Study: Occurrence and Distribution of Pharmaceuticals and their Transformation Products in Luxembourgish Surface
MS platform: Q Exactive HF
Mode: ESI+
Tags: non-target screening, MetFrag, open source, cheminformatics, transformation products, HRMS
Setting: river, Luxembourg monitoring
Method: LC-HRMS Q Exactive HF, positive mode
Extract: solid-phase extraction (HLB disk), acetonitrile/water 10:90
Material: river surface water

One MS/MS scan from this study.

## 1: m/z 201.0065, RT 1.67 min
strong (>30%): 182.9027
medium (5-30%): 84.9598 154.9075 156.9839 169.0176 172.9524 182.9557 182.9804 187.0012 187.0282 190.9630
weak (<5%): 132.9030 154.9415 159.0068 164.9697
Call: Likely inorganic or metal-containing ion.
